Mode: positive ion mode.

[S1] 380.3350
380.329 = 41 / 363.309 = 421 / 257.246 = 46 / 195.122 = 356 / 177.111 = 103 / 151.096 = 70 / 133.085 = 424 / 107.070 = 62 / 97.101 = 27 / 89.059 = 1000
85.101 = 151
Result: [M+NH4]+ of C20H42O5; probably 3,6,9,12-Tetraoxatetracosan-1-ol, CCCCCCCCCCCCOCCOCCOCCOCCO or a near isomer. Likely class: Organooxygen compounds. Confidence 0.83. Retention 10.9 min.
Annotated peaks: 85.101 C6H13+; 107.070 C4H11O3+; 151.096 C6H15O4+; 195.122 C8H19O5+; 363.309 C20H43O5+
Possible structures for C20H42O5 [M+NH4]+ (probability): 3,6,9,12-Tetraoxatetracosan-1-ol, CCCCCCCCCCCCOCCOCCOCCOCCO, p=83%; 2-[2-[2-[2-(3-methylundecoxy)ethoxy]ethoxy]ethoxy]ethanol, CCCCCCCCC(C)CCOCCOCCOCCOCCO, p=6%; none of these, p=11%

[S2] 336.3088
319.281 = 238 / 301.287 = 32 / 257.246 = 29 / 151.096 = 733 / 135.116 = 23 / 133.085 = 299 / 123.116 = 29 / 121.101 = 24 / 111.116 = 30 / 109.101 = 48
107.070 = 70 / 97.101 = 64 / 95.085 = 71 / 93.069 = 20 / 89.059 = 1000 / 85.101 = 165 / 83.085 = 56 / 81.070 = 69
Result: [M+NH4]+ of C18H38O4; probably Triethylene Glycol Monododecyl Ether, CCCCCCCCCCCCOCCOCCOCCO or a near isomer. Confidence 0.71. Retention 10.9 min.
Annotated peaks: 81.070 C6H9+; 83.085 C6H11+; 85.101 C6H13+; 95.085 C7H11+; 97.101 C7H13+; 107.070 C4H11O3+; 109.101 C8H13+; 151.096 C6H15O4+
Possible structures for C18H38O4 [M+NH4]+ (probability): Triethylene Glycol Monododecyl Ether, CCCCCCCCCCCCOCCOCCOCCO, p=71%; 2-[2-[2-(10-methylundecoxy)ethoxy]ethoxy]ethanol, CC(C)CCCCCCCCCOCCOCCOCCO, p=6%; 2-[2-[2-(3-methylundecoxy)ethoxy]ethoxy]ethanol, CCCCCCCCC(C)CCOCCOCCOCCO, p=5%; 2-[2-[2-(9-methylundecoxy)ethoxy]ethoxy]ethanol, CCC(C)CCCCCCCCOCCOCCOCCO, p=4%; 2-[2-[2-(5-methylundecoxy)ethoxy]ethoxy]ethanol, CCCCCCC(C)CCCCOCCOCCOCCO, p=3%; none of these, p=11%

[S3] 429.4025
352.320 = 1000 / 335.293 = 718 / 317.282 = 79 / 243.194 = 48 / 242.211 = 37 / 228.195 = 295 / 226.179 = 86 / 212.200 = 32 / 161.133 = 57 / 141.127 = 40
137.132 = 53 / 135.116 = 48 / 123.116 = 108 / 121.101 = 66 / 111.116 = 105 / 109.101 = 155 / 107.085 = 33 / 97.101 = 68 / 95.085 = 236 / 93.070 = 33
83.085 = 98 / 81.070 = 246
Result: Low-mass fragments fit 137.132 C10H17+, 123.116 C9H15+, 121.101 C9H13+, 111.116 C8H15+, 109.101 C8H13+, 97.101 C7H13+, 95.085 C7H11+, 83.085 C6H11+, 81.070 C6H9+. Formula candidates: C25H53N2O3+ (81% of fragment height). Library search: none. Retention 10.9 min.

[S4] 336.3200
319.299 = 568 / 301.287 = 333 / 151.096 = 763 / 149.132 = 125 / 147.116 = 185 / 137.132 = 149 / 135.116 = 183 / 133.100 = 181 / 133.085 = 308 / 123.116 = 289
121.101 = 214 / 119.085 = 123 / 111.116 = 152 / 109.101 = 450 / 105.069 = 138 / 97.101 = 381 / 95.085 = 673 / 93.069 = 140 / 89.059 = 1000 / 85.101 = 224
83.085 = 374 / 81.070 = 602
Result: Low-mass fragments fit 135.116 C10H15+, 133.100 C10H13+, 133.085 C6H13O3+, 123.116 C9H15+, 121.101 C9H13+, 119.085 C9H11+, 111.116 C8H15+, 109.101 C8H13+, 105.069 C8H9+, 97.101 C7H13+, 95.085 C7H11+, 93.069 C7H9+, 89.059 C4H9O2+, 85.101 C6H13+, 83.085 C6H11+, 81.070 C6H9+. Possible markers: 133.085 (polyethylene glycol unit), 89.059 (polyethylene glycol unit). No formula scored well. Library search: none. Retention 10.9 min.

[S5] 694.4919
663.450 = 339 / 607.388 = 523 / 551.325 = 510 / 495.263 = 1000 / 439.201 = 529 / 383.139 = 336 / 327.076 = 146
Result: Precursor loses CH5N to 663.450. Formula candidates: C43H69NO4P+ (100% of fragment height). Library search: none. Retention 10.9 min.

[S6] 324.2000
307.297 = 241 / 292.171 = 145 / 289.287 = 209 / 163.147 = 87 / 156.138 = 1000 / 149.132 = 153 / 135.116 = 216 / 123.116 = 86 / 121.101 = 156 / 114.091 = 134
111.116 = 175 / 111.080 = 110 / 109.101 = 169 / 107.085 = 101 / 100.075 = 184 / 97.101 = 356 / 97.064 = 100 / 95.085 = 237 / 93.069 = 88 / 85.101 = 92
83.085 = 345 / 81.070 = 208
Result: Tentative composition C14H30NO7+. The call may need more than this one scan. Confidence 0.63. Retention 10.9 min.
Annotated peaks: 81.070 C6H9+; 83.085 C6H11+; 85.101 C6H13+; 93.069 C7H9+; 95.085 C7H11+; 97.064 C6H9O+; 97.101 C7H13+; 107.085 C8H11+; 109.101 C8H13+; 111.080 C7H11O+; 111.116 C8H15+; 121.101 C9H13+; 123.116 C9H15+; 135.116 C10H15+; 149.132 C11H17+; 156.138 C9H18NO+; 163.147 C12H19+

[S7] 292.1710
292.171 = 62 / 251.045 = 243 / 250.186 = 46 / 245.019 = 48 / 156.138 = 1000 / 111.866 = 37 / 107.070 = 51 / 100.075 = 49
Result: Low-mass fragments fit 156.138 C9H18NO+, 107.070 C4H11O3+. Formula candidates: C17H26NOS+ (48% of fragment height). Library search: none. Retention 10.9 min.

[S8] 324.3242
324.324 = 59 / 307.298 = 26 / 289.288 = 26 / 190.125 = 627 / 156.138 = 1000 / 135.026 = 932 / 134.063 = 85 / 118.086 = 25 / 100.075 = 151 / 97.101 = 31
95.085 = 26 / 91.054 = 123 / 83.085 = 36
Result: Tentative composition C21H42NO+. Another ion of the same compound would help confirm this. Much of the strong signal is not assigned to this ion. Retention 11.0 min.

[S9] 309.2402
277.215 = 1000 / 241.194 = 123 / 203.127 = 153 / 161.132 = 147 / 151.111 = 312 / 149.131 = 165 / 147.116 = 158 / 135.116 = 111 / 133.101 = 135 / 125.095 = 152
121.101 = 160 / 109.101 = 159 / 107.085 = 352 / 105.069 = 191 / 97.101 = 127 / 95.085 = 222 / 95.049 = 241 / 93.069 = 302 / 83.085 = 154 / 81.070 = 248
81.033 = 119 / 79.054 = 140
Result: Probably FA 18:3;O methyl ester, C19H32O3, as [M+H]+. Confidence 0.75. Retention 11.0 min.
Annotated peaks: 79.054 C6H7+; 81.033 C5H5O+; 81.070 C6H9+; 83.085 C6H11+; 93.069 C7H9+; 95.049 C6H7O+; 95.085 C7H11+; 97.101 C7H13+; 105.069 C8H9+; 107.085 C8H11+; 109.101 C8H13+; 121.101 C9H13+; 125.095 C8H13O+; 133.101 C10H13+; 135.116 C10H15+; 147.116 C11H15+; 149.131 C11H17+; 151.111 C10H15O+; 161.132 C12H17+; 241.194 C18H25+; 277.215 C18H29O2+

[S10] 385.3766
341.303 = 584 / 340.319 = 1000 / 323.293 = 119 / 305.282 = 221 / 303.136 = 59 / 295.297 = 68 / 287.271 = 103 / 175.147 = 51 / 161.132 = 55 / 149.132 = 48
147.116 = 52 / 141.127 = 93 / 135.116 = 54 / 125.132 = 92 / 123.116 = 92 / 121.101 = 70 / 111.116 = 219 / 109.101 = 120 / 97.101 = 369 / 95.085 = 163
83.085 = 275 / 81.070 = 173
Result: Precursor loses C2H7N to 340.319. Low-mass fragments fit 161.132 C12H17+, 147.116 C11H15+, 141.127 C9H17O+, 135.116 C10H15+, 125.132 C9H17+, 123.116 C9H15+, 121.101 C9H13+, 111.116 C8H15+, 109.101 C8H13+, 97.101 C7H13+, 95.085 C7H11+, 83.085 C6H11+, 81.070 C6H9+. No formula scored well. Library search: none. Retention 11.0 min.

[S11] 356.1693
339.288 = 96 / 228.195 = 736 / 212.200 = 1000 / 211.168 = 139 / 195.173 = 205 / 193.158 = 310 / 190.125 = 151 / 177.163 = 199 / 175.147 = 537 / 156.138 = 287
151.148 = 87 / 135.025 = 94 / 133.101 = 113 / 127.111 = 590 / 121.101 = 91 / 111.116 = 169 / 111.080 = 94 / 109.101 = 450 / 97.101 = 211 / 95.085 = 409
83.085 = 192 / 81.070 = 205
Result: Formula candidates: C18H30NO2S2+ (97% of fragment height); C17H26NO7+ (90% of fragment height). Top candidate: [M+H]+ of C18H29NO2S2. Assuming C18H30NO2S2+: fragment formulas: 228.195 C13H26NO2+, 212.200 C13H26NO+, 211.168 C13H23O2+, 195.173 C13H23O+, 193.158 C13H21O+, 190.125 C9H20NOS+, 177.163 C13H21+, 175.147 C13H19+, 156.138 C9H18NO+, 151.148 C11H19+, 135.025 C8H7S+, 133.101 C10H13+, 127.111 C8H15O+, 121.101 C9H13+, 111.116 C8H15+, 111.080 C7H11O+, 109.101 C8H13+, 97.101 C7H13+, 95.085 C7H11+, 83.085 C6H11+, 81.070 C6H9+. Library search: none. Retention 11.0 min.

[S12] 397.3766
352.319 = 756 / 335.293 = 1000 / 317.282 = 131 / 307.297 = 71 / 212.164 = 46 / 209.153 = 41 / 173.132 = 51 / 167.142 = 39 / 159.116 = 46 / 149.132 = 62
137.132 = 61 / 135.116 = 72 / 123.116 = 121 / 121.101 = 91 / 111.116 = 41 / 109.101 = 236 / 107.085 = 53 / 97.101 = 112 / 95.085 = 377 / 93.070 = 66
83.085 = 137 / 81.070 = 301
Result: Precursor loses C2H7N to 352.319. Low-mass fragments fit 173.132 C13H17+, 149.132 C11H17+, 137.132 C10H17+, 135.116 C10H15+, 123.116 C9H15+, 121.101 C9H13+, 109.101 C8H13+, 107.085 C8H11+, 97.101 C7H13+, 95.085 C7H11+, 93.070 C7H9+, 83.085 C6H11+, 81.070 C6H9+. Formula candidates: C24H49N2O2+ (82% of fragment height). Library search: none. Retention 11.0 min.

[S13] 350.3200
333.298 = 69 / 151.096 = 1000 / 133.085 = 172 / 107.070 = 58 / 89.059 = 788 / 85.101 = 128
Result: Low-mass fragments fit 133.085 C6H13O3+, 107.070 C4H11O3+, 89.059 C4H9O2+, 85.101 C6H13+. Possible markers: 133.085 (polyethylene glycol unit), 89.059 (polyethylene glycol unit). No formula scored well. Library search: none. Retention 11.0 min.

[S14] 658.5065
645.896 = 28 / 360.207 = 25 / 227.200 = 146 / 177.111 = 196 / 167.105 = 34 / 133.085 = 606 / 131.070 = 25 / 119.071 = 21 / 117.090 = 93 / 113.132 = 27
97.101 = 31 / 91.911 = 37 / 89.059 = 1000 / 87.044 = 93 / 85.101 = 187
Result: [M+NH4]+ of C33H68O11; a weak lead is C13-Alcohol-10-ethoxylate, CCCCCCCCCCCCCOCCOCCOCCOCCOCCOCCOCCOCCOCCOCCO or something close to it. Likely class: Organooxygen compounds. Confidence 0.52. Retention 11.0 min.
Annotated peaks: 85.101 C6H13+; 87.044 C4H7O2+; 89.059 C4H9O2+; 117.090 C6H13O2+; 133.085 C6H13O3+; 177.111 C8H17O4+; 227.200 C14H27O2+
Possible structures for C33H68O11 [M+NH4]+ (probability): C13-Alcohol-10-ethoxylate, CCCCCCCCCCCCCOCCOCCOCCOCCOCCOCCOCCOCCOCCOCCO, p=41%; CC(C)CCCCCCCCCCOCCOCCOCCOCCOCCOCCOCCOCCOCCOCCO, p=5%; none of these, p=54%

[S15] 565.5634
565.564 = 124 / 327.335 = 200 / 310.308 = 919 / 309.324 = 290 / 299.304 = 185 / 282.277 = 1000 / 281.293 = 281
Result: [M+H]+ of C36H72N2O2; probably N-[2-(hexadecanoylamino)ethyl]octadecanamide, CCCCCCCCCCCCCCCCCC(=O)NCCNC(=O)CCCCCCCCCCCCCCC or a near isomer. Likely class: Fatty Acyls. Confidence 0.73. Retention 11.1 min.
Annotated peaks: 281.293 C18H37N2+; 282.277 C18H36NO+; 299.304 C18H39N2O+; 309.324 C20H41N2+; 310.308 C20H40NO+; 327.335 C20H43N2O+; 565.564 precursor
Possible structures for C36H72N2O2 [M+H]+ (probability): N-[2-(hexadecanoylamino)ethyl]octadecanamide, CCCCCCCCCCCCCCCCCC(=O)NCCNC(=O)CCCCCCCCCCCCCCC, p=73%; none of these, p=27%

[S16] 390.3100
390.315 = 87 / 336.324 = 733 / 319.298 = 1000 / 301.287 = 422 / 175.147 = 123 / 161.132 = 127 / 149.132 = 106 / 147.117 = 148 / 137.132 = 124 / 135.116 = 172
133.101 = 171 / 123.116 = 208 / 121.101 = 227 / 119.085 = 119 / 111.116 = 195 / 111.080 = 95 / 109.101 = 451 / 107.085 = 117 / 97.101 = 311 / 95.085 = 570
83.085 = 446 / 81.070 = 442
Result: Low-mass fragments fit 161.132 C12H17+, 149.132 C11H17+, 147.117 C11H15+, 137.132 C10H17+, 135.116 C10H15+, 133.101 C10H13+, 123.116 C9H15+, 121.101 C9H13+, 119.085 C9H11+, 111.116 C8H15+, 111.080 C7H11O+, 109.101 C8H13+, 107.085 C8H11+, 97.101 C7H13+, 95.085 C7H11+, 83.085 C6H11+, 81.070 C6H9+. No formula scored well. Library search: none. Retention 11.1 min.

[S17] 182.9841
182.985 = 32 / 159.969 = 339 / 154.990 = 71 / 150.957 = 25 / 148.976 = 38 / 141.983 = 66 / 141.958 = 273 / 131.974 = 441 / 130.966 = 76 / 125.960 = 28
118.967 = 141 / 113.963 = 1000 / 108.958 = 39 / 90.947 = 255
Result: Likely inorganic or metal-containing ion. Confidence 0.80. Retention 11.1 min.

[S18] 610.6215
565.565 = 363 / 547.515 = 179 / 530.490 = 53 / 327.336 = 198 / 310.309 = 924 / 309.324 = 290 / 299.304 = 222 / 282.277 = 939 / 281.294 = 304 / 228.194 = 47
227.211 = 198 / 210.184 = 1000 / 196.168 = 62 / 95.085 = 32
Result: Tentative composition C38H80N3O2+. Confidence 0.58. Retention 11.1 min.
Annotated peaks: 196.168 C12H22NO+; 210.184 C13H24NO+; 227.211 C13H27N2O+; 228.194 C13H26NO2+; 281.294 C18H37N2+; 282.277 C18H36NO+; 299.304 C18H39N2O+; 309.324 C20H41N2+; 310.309 C20H40NO+; 327.336 C20H43N2O+; 565.565 C36H73N2O2+
Possible structures for C38H76N2O2 [M+NH4]+ (probability): CCCCCCCCCCCCCCCCCC(=O)NCCNC(=O)CCCCCCCCCCCCCCCCC, p=47%; none of these, p=53%

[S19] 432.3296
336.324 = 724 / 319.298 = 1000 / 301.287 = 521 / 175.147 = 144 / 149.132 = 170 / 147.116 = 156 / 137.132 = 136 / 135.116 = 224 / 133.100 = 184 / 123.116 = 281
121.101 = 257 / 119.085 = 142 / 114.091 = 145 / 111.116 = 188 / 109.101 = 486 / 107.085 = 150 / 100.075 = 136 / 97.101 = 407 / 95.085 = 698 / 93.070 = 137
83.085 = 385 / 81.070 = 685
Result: Tentative composition C23H46NO6+. Confidence 0.65. Retention 11.2 min.
Annotated peaks: 81.070 C6H9+; 83.085 C6H11+; 93.070 C7H9+; 95.085 C7H11+; 97.101 C7H13+; 107.085 C8H11+; 109.101 C8H13+; 111.116 C8H15+; 119.085 C9H11+; 121.101 C9H13+; 123.116 C9H15+; 133.100 C10H13+; 135.116 C10H15+; 137.132 C10H17+; 147.116 C11H15+; 149.132 C11H17+; 175.147 C13H19+; 301.287 C22H37+; 319.298 C22H39O+; 336.324 C22H42NO+

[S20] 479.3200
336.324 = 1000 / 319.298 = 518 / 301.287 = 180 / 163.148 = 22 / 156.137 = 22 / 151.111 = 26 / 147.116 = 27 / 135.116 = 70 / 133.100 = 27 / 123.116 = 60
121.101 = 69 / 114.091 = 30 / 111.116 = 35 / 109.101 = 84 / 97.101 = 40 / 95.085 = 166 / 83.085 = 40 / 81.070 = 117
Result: Low-mass fragments fit 135.116 C10H15+, 123.116 C9H15+, 121.101 C9H13+, 109.101 C8H13+, 95.085 C7H11+, 81.070 C6H9+. Formula candidates: C25H43N4O5+ (97% of fragment height). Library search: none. Retention 11.2 min.

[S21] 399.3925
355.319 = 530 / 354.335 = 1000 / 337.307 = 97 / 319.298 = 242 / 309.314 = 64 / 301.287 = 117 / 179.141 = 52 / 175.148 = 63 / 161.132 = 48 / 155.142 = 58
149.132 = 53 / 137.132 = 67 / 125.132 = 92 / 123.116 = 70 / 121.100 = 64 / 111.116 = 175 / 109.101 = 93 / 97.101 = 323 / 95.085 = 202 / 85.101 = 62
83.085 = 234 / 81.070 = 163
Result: Precursor loses C2H7N to 354.335. Low-mass fragments fit 155.142 C10H19O+, 149.132 C11H17+, 137.132 C10H17+, 125.132 C9H17+, 123.116 C9H15+, 121.100 C9H13+, 111.116 C8H15+, 109.101 C8H13+, 97.101 C7H13+, 95.085 C7H11+, 85.101 C6H13+, 83.085 C6H11+, 81.070 C6H9+. No formula scored well. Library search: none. Retention 11.2 min.

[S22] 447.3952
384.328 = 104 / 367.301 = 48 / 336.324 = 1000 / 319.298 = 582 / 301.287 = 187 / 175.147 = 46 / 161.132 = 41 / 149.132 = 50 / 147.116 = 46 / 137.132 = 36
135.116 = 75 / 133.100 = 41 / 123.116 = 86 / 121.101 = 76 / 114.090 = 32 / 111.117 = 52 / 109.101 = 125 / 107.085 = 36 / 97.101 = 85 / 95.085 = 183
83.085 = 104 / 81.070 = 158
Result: Low-mass fragments fit 135.116 C10H15+, 123.116 C9H15+, 121.101 C9H13+, 111.117 C8H15+, 109.101 C8H13+, 97.101 C7H13+, 95.085 C7H11+, 83.085 C6H11+, 81.070 C6H9+. No formula scored well. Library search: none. Retention 11.2 min.

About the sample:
Source given for the study: environmental samples
MS platform: Q Exactive
Preparation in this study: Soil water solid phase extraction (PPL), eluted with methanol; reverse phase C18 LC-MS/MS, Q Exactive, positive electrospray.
Extract: solid phase extraction (PPL), methanol
Method: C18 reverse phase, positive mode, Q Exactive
Material: soil dissolved organic matter
Setting: Amazon rain-forest soil
Title: Soil DOM
Accession: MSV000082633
